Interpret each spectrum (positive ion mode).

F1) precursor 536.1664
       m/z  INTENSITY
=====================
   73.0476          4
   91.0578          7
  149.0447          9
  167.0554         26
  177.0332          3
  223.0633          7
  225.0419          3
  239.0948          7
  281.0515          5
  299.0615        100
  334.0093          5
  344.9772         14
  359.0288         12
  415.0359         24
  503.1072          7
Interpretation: Reads as siloxane background ion. It comes off at 345 s.

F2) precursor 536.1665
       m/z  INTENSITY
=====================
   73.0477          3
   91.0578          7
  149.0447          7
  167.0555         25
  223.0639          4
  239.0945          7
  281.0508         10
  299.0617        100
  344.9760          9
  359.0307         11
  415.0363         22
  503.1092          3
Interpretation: Reads as siloxane background ion. It comes off at 339 s.

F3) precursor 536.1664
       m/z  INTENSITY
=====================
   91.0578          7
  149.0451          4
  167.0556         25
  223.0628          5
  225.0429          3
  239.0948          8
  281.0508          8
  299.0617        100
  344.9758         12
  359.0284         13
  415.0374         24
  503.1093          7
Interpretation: Reads as siloxane background ion. It comes off at 348 s.

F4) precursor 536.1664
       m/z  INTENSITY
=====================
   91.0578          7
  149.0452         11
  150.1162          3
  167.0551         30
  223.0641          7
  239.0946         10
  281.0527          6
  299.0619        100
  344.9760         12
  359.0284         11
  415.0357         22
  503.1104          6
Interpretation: Reads as siloxane background ion. It comes off at 349 s.

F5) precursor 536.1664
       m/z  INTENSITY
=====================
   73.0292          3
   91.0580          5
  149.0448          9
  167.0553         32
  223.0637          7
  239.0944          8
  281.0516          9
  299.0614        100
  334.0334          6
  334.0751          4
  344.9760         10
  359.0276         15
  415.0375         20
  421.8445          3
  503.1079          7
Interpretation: Reads as siloxane background ion. It comes off at 344 s.

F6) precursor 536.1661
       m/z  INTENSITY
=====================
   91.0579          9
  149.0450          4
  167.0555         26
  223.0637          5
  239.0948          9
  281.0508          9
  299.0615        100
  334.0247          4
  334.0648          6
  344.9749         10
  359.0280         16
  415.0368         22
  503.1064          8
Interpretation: Reads as siloxane background ion. It comes off at 343 s.

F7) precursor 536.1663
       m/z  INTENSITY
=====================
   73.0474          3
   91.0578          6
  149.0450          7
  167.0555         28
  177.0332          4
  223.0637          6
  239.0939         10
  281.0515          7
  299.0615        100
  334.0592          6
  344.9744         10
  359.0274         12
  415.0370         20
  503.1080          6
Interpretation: Reads as siloxane background ion. It comes off at 344 s.

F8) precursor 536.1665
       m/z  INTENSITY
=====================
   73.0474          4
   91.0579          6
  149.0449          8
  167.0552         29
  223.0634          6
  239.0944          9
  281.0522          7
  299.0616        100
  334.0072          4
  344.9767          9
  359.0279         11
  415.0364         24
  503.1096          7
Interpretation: Reads as siloxane background ion. It comes off at 336 s.

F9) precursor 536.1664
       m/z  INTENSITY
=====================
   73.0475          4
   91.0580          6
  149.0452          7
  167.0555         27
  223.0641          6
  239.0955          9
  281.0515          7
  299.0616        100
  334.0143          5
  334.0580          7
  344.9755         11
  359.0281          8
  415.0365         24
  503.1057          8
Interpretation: Reads as siloxane background ion. It comes off at 341 s.

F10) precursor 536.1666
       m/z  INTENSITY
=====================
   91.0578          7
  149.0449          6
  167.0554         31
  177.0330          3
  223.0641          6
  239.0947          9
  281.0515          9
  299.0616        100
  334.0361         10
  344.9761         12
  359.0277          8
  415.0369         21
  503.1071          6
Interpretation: Reads as siloxane background ion. It comes off at 340 s.

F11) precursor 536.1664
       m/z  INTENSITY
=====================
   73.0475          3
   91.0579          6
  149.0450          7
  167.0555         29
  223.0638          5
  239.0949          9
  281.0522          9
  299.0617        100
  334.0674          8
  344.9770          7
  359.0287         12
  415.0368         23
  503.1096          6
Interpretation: Reads as siloxane background ion. It comes off at 338 s.

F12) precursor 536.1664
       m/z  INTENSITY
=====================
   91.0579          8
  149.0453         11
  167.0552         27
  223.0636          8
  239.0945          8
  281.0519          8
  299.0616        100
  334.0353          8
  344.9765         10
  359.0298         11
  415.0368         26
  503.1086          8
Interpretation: Reads as siloxane background ion. It comes off at 335 s.

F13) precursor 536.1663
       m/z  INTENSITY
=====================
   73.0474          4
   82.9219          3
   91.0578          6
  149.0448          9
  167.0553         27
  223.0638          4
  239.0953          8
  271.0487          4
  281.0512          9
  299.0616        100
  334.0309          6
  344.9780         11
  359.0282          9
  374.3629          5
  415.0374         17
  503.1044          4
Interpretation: Reads as siloxane background ion. It comes off at 346 s.

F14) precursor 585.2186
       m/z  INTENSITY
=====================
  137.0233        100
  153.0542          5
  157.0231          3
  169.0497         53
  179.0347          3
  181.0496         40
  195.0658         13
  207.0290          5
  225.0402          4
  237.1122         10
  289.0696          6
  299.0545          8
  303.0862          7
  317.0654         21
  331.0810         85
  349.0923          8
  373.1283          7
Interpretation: Ranked ion formulas (unconfirmed): C27H37O14+ (91% of fragment height). Top candidate: [M+H]+ of C27H36O14. It comes off at 350 s.

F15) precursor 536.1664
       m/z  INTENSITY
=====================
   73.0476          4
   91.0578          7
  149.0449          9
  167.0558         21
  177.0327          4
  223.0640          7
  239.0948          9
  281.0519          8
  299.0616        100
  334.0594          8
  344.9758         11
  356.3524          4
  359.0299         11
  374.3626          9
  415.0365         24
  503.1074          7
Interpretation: Reads as siloxane background ion. It comes off at 348 s.

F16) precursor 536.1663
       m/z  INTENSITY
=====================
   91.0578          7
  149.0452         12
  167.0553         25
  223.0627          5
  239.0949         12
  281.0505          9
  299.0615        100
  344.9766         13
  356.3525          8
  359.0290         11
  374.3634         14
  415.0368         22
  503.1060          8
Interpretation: Reads as siloxane background ion. It comes off at 347 s.

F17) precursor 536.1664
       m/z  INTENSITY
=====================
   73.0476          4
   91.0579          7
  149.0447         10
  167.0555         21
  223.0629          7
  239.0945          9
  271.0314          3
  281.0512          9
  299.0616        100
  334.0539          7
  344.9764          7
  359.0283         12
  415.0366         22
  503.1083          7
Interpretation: Reads as siloxane background ion. It comes off at 342 s.

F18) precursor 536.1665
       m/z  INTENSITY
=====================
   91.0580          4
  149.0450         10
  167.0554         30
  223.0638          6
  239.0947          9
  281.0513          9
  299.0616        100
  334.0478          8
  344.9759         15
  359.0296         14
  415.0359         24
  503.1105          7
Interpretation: Reads as siloxane background ion. It comes off at 339 s.

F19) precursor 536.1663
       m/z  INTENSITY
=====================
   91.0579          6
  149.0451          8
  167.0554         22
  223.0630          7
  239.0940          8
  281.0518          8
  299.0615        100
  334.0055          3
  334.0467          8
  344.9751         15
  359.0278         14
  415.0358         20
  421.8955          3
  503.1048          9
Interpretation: Reads as siloxane background ion. It comes off at 346 s.

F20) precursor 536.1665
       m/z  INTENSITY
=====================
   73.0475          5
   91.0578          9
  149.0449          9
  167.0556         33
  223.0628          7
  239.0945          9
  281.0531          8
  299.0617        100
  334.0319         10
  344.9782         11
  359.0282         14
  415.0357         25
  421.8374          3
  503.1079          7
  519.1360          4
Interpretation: Reads as siloxane background ion. It comes off at 337 s.

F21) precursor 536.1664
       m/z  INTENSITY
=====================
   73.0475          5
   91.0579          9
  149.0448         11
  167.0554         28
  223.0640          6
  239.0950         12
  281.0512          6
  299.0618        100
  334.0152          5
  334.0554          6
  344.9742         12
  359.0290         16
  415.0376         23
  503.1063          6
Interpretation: Reads as siloxane background ion. It comes off at 350 s.

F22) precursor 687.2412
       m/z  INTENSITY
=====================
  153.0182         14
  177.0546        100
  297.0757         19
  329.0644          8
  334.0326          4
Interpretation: Ranked ion formulas (unconfirmed): C38H39O12+ (89% of fragment height). It comes off at 340 s.

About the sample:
Organism: Rhus copallinum
Mass spectrometer: Orbitrap Fusion
Study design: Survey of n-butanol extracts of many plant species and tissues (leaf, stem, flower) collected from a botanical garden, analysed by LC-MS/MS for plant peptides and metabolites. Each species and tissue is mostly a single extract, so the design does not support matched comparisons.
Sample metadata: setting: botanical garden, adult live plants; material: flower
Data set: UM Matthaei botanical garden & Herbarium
Keywords: Plant peptides
MassIVE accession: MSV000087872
